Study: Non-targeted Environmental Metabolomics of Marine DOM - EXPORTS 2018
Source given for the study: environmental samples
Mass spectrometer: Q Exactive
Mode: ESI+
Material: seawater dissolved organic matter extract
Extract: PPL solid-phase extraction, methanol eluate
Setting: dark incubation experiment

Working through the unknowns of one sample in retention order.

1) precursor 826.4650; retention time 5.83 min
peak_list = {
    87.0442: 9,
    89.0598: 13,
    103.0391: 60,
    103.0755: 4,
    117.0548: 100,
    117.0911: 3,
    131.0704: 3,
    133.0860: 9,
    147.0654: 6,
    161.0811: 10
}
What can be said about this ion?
[M+NH4]+ of C35H68O20; best candidate, uncertain: COC(=O)COCCOCCOCCOCCOCCOCCOCCOCCOCCOCCOCCOCCOCCOCCOCCOCC(=O)O. Estimated probability 0.52.
Possible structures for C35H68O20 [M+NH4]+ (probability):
0.52 COC(=O)COCCOCCOCCOCCOCCOCCOCCOCCOCCOCCOCCOCCOCCOCCOCCOCC(=O)O
0.48 not listed
Assigned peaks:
87.0442 C4H7O2+
89.0598 C4H9O2+
103.0391 C4H7O3+
117.0548 C5H9O3+
133.0860 C6H13O3+
147.0654 C6H11O4+
161.0811 C7H13O4+

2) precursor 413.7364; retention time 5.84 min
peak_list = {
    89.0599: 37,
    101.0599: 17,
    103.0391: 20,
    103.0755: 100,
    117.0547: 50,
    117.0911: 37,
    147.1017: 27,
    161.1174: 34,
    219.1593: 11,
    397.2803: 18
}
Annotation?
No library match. No formula scored well. Small ions: 161.1174 C8H17O3+, 147.1017 C7H15O3+, 117.0911 C6H13O2+, 117.0547 C5H9O3+, 103.0755 C5H11O2+, 103.0391 C4H7O3+, 101.0599 C5H9O2+, 89.0599 C4H9O2+. Possible markers: 89.0599 (polyethylene glycol unit).

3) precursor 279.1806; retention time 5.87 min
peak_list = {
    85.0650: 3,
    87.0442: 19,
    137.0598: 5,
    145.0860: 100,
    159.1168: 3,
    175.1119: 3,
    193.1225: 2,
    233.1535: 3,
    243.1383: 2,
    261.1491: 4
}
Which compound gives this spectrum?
Ion C13H27O6+, likely [M+H]+ of C13H26O6; structure open. Estimated probability 0.87.
Assigned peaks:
87.0442 C4H7O2+
137.0598 C8H9O2+
145.0860 C7H13O3+

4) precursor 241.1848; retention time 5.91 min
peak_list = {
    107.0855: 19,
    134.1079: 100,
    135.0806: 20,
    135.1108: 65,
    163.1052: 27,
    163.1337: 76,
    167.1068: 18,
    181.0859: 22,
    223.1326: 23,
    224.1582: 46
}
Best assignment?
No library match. No formula scored well. Precursor loses NH3 to 224.1582.

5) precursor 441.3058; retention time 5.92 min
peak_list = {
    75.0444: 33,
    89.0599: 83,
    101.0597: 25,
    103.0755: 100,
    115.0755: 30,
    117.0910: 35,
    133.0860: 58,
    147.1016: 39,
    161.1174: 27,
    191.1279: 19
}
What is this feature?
Ion C21H45O9+, likely [M+H]+ of C21H44O9; structure open. Estimated probability 0.85.
Assigned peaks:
75.0444 C3H7O2+
89.0599 C4H9O2+
101.0597 C5H9O2+
103.0755 C5H11O2+
115.0755 C6H11O2+
117.0910 C6H13O2+
133.0860 C6H13O3+
147.1016 C7H15O3+
161.1174 C8H17O3+
191.1279 C9H19O4+

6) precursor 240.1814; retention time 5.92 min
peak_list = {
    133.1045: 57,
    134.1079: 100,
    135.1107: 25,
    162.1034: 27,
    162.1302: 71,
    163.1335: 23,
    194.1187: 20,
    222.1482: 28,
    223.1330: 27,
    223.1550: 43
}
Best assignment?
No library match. No formula scored well. Precursor loses NH3 to 223.1550.

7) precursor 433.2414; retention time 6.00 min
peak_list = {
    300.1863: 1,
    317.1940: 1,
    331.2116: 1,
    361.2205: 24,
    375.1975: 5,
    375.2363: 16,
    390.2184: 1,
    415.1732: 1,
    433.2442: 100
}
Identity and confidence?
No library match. Tentative formulas, best first: C19H38NaO9+ 0.25.

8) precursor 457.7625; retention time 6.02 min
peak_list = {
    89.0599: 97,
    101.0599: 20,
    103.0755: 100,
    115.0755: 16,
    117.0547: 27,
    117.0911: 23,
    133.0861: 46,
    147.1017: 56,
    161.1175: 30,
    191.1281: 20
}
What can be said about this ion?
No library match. No formula scored well. Small ions: 161.1175 C8H17O3+, 147.1017 C7H15O3+, 133.0861 C6H13O3+, 117.0911 C6H13O2+, 117.0547 C5H9O3+, 115.0755 C6H11O2+, 103.0755 C5H11O2+, 101.0599 C5H9O2+, 89.0599 C4H9O2+. Possible markers: 133.0861 (polyethylene glycol unit), 89.0599 (polyethylene glycol unit).

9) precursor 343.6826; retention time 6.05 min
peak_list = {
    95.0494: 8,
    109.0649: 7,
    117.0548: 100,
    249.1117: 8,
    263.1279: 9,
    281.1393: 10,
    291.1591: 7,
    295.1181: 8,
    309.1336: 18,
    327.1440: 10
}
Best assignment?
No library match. No formula scored well. Small ions: 117.0548 C5H9O3+, 109.0649 C7H9O+, 95.0494 C6H7O+.

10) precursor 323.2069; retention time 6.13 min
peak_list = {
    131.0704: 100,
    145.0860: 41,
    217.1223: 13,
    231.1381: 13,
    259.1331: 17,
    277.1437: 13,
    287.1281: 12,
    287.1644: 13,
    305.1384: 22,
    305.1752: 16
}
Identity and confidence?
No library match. Tentative formulas, best first: C15H31O7+ 0.14. Small ions: 145.0860 C7H13O3+, 131.0704 C6H11O3+.

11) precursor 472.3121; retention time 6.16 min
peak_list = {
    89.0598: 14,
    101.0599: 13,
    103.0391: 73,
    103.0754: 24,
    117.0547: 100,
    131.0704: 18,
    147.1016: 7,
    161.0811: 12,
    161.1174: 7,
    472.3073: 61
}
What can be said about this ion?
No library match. Tentative formulas, best first: C21H46NO10+ 0.70. Assuming C21H46NO10+: fragments: 161.1174 C8H17O3+, 161.0811 C7H13O4+, 147.1016 C7H15O3+, 131.0704 C6H11O3+, 117.0547 C5H9O3+, 103.0754 C5H11O2+, 103.0391 C4H7O3+, 101.0599 C5H9O2+, 89.0598 C4H9O2+.

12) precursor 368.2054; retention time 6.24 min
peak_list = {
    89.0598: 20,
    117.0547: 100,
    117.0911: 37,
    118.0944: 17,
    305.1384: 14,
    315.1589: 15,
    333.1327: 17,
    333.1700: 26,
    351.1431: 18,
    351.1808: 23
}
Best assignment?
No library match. No formula scored well. Small ions: 117.0911 C6H13O2+, 117.0547 C5H9O3+, 89.0598 C4H9O2+. Possible markers: 89.0598 (polyethylene glycol unit).

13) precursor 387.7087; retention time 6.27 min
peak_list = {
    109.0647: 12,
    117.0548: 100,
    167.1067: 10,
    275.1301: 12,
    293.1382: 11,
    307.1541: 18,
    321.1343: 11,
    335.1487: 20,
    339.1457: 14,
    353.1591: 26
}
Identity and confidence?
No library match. No formula scored well. Small ions: 117.0548 C5H9O3+, 109.0647 C7H9O+.

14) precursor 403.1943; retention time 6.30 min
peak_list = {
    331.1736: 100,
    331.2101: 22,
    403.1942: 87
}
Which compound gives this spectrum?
Ion C17H32NaO9+, likely [M+Na]+ of C17H32O9; structure open. This scan alone may not settle the call. Estimated probability 0.78.
Possible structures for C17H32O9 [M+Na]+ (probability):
0.31 C=COCCOCCOCCOCCOCCOCCOCCC(=O)O
0.14 C=CCOCCOCCOCCOCCOCCOCCOCC(=O)O
0.55 not listed
Assigned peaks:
331.1736 C14H28NaO7+ (loss of C3H4O2)
331.2101 C15H32NaO6+ (loss of C2O3)
403.1942 C17H32NaO9+ precursor

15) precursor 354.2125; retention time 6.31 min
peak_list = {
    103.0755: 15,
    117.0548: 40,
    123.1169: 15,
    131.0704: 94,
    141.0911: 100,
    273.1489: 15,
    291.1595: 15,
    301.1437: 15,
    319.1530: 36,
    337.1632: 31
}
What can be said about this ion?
Ion C15H32NO8+, likely [M+NH4]+ of C15H28O8; structure open. Estimated probability 0.84.
Assigned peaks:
103.0755 C5H11O2+
117.0548 C5H9O3+
123.1169 C9H15+
131.0704 C6H11O3+
141.0911 C8H13O2+
